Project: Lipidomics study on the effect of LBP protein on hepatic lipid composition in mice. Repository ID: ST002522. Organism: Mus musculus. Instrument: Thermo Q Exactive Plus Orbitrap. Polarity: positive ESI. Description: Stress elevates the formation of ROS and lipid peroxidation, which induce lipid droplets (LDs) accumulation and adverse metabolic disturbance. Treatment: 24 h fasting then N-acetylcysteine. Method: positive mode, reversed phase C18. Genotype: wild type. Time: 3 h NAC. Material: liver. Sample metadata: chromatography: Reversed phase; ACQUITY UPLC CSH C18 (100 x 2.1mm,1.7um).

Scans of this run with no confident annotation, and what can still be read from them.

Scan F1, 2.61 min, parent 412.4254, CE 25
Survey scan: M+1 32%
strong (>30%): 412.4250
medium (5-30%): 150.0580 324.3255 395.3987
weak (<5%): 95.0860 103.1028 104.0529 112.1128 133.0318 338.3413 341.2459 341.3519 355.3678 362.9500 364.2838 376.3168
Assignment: Ranked ion formulas (unconfirmed): C25H54N3O+, score 0.95. If right, neutral C25H53N3O, [M+H]+. Assuming C25H54N3O+: peaks explained: 395.3987 C25H51N2O+, 341.3519 C21H45N2O+, 338.3413 C22H44NO+, 324.3255 C21H42NO+.

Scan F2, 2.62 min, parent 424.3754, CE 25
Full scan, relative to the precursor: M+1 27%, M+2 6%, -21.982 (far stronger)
strong (>30%): 424.3754 [precursor]
weak (<5%): 85.0287 [C4H5O2+] 89.0600 106.0895 106.0984 133.0858 239.1484
Assignment: Composition C24H51NNaO3+; not identified further. Another ion of the same compound would help confirm this.

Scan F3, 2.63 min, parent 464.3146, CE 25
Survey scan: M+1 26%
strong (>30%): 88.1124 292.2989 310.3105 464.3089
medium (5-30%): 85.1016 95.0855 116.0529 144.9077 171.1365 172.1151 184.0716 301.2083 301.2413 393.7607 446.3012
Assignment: Fragments with one fitting formula: 95.0855 C7H11+, 88.1124 C5H14N+, 85.1016 C6H13+.

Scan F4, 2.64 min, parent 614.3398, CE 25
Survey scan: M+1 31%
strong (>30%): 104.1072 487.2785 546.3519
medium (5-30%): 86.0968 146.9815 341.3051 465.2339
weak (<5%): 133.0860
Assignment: Fragments with one fitting formula: 104.1072 C5H14NO+, 86.0968 C5H12N+. Often a marker: 104.1072 (choline); isomers are possible.

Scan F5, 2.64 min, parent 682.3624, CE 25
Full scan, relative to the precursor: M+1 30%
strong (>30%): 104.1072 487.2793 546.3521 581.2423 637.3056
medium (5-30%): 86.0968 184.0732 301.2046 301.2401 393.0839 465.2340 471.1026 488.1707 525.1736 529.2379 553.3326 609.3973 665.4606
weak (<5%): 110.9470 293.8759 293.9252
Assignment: Ranked ion formulas (unconfirmed): C31H56NO15+, score 0.65. Assuming C31H56NO15+: fragment formulas: 637.3056 C29H49O15+, 581.2423 C25H41O15+, 546.3521 C24H52NO12+, 465.2340 C21H37O11+. Mass differences fit C2H7N to 637.3056.

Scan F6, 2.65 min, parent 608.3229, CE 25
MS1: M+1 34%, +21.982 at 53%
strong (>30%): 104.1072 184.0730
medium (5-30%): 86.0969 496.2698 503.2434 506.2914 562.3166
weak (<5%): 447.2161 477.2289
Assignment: Ranked ion formulas (unconfirmed): C35H46NO8+, score 0.20. Fragments with one fitting formula: 104.1072 C5H14NO+, 86.0969 C5H12N+. Often a marker: 104.1072 (choline); isomers are possible.

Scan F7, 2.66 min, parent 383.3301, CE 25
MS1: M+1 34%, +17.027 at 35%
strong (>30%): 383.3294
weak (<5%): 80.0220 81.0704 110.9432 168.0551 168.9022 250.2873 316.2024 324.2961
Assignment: Composition C27H43O+; not identified further. This scan alone may not settle the call.

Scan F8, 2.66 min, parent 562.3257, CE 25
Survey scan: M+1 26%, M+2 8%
strong (>30%): 104.1072 [C5H14NO+] 503.2524 [C23H45KO7P+]
medium (5-30%): 86.0968 [C5H12N+] 562.3253 [precursor]
Assignment: Tentatively the lipid LPC 18:0 (C26H54NO7P, [M+K]+).

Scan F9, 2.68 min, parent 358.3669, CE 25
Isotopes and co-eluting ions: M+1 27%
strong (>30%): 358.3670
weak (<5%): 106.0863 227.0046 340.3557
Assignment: Ion formula probably C22H48NO2+.

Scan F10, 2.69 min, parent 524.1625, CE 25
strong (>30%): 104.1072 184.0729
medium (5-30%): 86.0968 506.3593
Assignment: Ranked ion formulas (unconfirmed): C24H27N3NaO9+, score 0.26. Fragments with one fitting formula: 104.1072 C5H14NO+, 86.0968 C5H12N+. Often a marker: 104.1072 (choline); isomers are possible. The spectrum may be mixed.

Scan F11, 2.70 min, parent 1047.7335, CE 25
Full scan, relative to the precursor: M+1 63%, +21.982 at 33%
strong (>30%): 104.1072 [C5H14NO+] 184.0730 [C5H15NO4P+] 524.3701
medium (5-30%): 506.3597 [C26H53NO6P+] 1047.7343 [precursor]
Assignment: Composition C52H109N2O14P2+; not identified further. Likely class: Glycerophospholipids.

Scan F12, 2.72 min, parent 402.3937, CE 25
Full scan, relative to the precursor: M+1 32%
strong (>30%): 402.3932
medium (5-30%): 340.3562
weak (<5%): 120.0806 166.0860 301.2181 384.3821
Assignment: Composition C24H52NO3+; not identified further. This scan alone may not settle the call.

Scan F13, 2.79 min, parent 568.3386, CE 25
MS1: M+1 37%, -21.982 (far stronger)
strong (>30%): 184.0729 [C5H15NO4P+]
medium (5-30%): 104.1071 [C5H14NO+]
weak (<5%): 86.0968 [C5H12N+] 568.3368 [precursor]
Assignment: Probably LPC 22:6, C30H50NO7P, as [M+H]+.

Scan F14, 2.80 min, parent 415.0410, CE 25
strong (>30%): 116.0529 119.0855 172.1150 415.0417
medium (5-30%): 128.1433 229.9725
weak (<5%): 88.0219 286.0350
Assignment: Fragments with one fitting formula: 128.1433 C8H18N+, 119.0855 C9H11+.

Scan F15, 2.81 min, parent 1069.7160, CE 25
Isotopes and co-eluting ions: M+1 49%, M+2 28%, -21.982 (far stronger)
strong (>30%): 104.1071 [C5H14NO+] 487.2782 546.3516
medium (5-30%): 86.0968 [C5H12N+] 1069.7161 [precursor]
weak (<5%): 146.9815
Assignment: Composition C52H108N2NaO14P2+; not identified further. Likely class: Glycerophospholipids.

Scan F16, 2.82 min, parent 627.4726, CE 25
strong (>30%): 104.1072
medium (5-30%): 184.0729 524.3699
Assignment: Ranked ion formulas (unconfirmed): C38H63N2O5+, score 0.25. Fragments with one fitting formula: 104.1072 C5H14NO+. Often a marker: 104.1072 (choline); isomers are possible.

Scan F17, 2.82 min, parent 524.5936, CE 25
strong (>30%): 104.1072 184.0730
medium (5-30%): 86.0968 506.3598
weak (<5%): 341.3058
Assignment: Fragments with one fitting formula: 104.1072 C5H14NO+, 86.0968 C5H12N+. Often a marker: 104.1072 (choline); isomers are possible. The spectrum may be mixed.

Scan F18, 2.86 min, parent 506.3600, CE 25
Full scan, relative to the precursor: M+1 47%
strong (>30%): 506.3596 [precursor]
medium (5-30%): 86.0968 [C5H12N+] 447.2862 [C23H44O6P+]
weak (<5%): 124.9997 [C2H6O4P+] 163.0152 [C5H8O4P+] 181.0257 [C5H10O5P+] 184.0729 [C5H15NO4P+] 301.2301 311.2926 445.2592 462.2655 463.2686
Assignment: Ion formula probably C26H53NO6P+. Another ion of the same compound would help confirm this.

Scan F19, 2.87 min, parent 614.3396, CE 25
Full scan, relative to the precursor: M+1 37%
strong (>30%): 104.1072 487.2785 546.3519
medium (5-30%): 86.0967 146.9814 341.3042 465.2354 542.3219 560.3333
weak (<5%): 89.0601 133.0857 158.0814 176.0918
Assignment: Fragments with one fitting formula: 104.1072 C5H14NO+, 86.0967 C5H12N+. Often a marker: 104.1072 (choline); isomers are possible.

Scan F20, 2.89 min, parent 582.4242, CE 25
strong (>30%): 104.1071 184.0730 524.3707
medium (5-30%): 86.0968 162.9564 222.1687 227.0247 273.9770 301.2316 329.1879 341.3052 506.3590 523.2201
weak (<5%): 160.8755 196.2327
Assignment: Fragments with one fitting formula: 104.1071 C5H14NO+, 86.0968 C5H12N+. Often a marker: 104.1071 (choline); isomers are possible.

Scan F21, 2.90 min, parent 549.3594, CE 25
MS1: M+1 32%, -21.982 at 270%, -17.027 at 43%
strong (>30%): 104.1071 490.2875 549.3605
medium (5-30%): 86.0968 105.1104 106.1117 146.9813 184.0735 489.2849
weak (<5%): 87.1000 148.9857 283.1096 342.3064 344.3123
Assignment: Mass differences fit C3H9N to 490.2875. Fragments with one fitting formula: 104.1071 C5H14NO+, 86.0968 C5H12N+. Often a marker: 104.1071 (choline); isomers are possible.

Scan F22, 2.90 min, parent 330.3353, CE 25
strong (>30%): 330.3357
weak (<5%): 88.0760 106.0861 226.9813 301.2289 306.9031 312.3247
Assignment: Ion formula probably C20H44NO2+.
